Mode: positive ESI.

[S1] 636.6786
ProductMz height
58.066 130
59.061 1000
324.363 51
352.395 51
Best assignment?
Tentative formulas, best first: C41H86N3O+ 0.73. Top candidate: [M+H]+ of C41H85N3O. Assuming C41H86N3O+: assigned ions: 352.395 C24H50N+, 324.363 C22H46N+, 59.061 C2H7N2+, 58.066 C3H8N+. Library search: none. Elutes at 16.1 min.

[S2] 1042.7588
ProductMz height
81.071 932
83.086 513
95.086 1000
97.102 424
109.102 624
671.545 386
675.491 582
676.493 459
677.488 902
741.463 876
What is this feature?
By mass alone: 109.102 C8H13+, 97.102 C7H13+, 95.086 C7H11+, 83.086 C6H11+, 81.071 C6H9+. No formula scored well. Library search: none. Elutes at 16.1 min.

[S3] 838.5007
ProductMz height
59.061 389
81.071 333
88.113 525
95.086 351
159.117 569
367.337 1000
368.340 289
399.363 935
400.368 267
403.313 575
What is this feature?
By mass alone: 95.086 C7H11+, 88.113 C5H14N+, 81.071 C6H9+, 59.061 C2H7N2+. No formula scored well. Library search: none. Elutes at 16.1 min.

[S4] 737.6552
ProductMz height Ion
59.061 1000 C2H7N2+
95.086 104 C7H11+
109.102 110 C8H13+
135.117 102 C10H15+
147.117 134 C11H15+
161.133 99 C12H17+
333.241 179
369.353 389
370.356 147
701.586 113
What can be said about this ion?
Best ion formula, uncertain: C48H85N2O3+. Another ion of the same compound would help confirm this. Elutes at 16.1 min.

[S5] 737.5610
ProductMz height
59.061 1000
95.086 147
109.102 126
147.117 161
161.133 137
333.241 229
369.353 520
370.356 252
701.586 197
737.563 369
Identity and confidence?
Losses from the precursor: HCl to 701.586. By mass alone: 161.133 C12H17+, 147.117 C11H15+, 109.102 C8H13+, 95.086 C7H11+, 59.061 C2H7N2+. No formula scored well. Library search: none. Elutes at 16.1 min.

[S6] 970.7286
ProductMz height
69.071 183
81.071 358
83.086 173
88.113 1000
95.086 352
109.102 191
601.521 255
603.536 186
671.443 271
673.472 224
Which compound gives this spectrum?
By mass alone: 109.102 C8H13+, 95.086 C7H11+, 88.113 C5H14N+, 83.086 C6H11+, 81.071 C6H9+, 69.071 C5H9+. No formula scored well. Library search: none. Elutes at 16.1 min.

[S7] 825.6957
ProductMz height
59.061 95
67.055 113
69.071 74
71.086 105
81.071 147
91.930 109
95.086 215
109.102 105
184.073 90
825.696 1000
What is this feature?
By mass alone: 109.102 C8H13+, 95.086 C7H11+, 81.071 C6H9+, 71.086 C5H11+, 69.071 C5H9+, 67.055 C5H7+, 59.061 C2H7N2+. No formula scored well. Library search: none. Elutes at 16.1 min.

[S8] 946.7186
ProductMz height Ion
67.055 372 C5H7+
81.071 558 C6H9+
83.086 266 C6H11+
88.113 1000 C5H14N+
95.086 594 C7H11+
109.102 270 C8H13+
575.504 294 C37H67O4+
577.520 257 C37H69O4+
649.457 312 C34H65O11+
673.455 529 C36H65O11+
Identity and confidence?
Best ion formula, uncertain: C52H100NO13+. The call may need more than this one scan. Elutes at 16.2 min.

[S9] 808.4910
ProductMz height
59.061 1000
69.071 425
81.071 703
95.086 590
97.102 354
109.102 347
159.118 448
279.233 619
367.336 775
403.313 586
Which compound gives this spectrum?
By mass alone: 159.118 C12H15+, 109.102 C8H13+, 97.102 C7H13+, 95.086 C7H11+, 81.071 C6H9+, 69.071 C5H9+, 59.061 C2H7N2+. No formula scored well. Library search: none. Elutes at 16.2 min.

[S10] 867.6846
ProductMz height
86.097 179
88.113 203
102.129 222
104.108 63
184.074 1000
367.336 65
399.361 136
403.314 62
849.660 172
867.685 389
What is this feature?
By mass alone: 104.108 C5H14NO+, 102.129 C6H16N+, 88.113 C5H14N+, 86.097 C5H12N+. No formula scored well. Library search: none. Elutes at 16.2 min.

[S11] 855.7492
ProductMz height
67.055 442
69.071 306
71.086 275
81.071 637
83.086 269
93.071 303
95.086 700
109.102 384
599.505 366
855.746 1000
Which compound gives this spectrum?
By mass alone: 109.102 C8H13+, 95.086 C7H11+, 93.071 C7H9+, 83.086 C6H11+, 81.071 C6H9+, 71.086 C5H11+, 69.071 C5H9+, 67.055 C5H7+. No formula scored well. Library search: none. Elutes at 16.2 min.

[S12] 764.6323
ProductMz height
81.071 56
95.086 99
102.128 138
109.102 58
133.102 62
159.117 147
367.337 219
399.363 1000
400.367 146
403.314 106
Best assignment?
By mass alone: 109.102 C8H13+, 102.128 C6H16N+, 95.086 C7H11+, 81.071 C6H9+. No formula scored well. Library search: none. Elutes at 16.2 min.

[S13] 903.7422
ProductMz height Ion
67.055 115 C5H7+
74.097 56
81.071 171 C6H9+
91.931 56
93.071 61 C7H9+
95.086 125 C7H11+
109.102 52 C8H13+
601.520 79
623.503 76
903.744 1000 C57H100NaO6+ (precursor)
Which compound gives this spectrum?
Ion C57H100NaO6+, likely [M+Na]+ of C57H100O6; structure open. Elutes at 16.2 min.

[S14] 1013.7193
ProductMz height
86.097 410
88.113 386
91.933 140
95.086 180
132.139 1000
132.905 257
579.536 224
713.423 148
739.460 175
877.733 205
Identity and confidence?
By mass alone: 132.139 C7H18NO+, 95.086 C7H11+, 88.113 C5H14N+, 86.097 C5H12N+. Often a marker: 86.097 (leucine or isoleucine immonium); isomers are possible. No formula scored well. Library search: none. Elutes at 16.2 min.

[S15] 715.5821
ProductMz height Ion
71.086 104 C5H11+
81.071 278 C6H9+
95.086 352 C7H11+
109.102 98 C8H13+
121.102 109 C9H13+
159.118 199 C12H15+
161.133 284 C12H17+
367.337 1000 C27H43+
368.341 115
369.351 356 C27H45+
What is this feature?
Best ion formula, uncertain: C47H80KO2+. Elutes at 16.2 min.

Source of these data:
Species: Homo sapiens
Mass spectrometer: Q-Exactive
Preparation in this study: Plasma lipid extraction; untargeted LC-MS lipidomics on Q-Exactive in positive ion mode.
Clinical group: early-stage lung cancer
Material: plasma
Method: positive mode LC-MS, Q-Exactive
Study: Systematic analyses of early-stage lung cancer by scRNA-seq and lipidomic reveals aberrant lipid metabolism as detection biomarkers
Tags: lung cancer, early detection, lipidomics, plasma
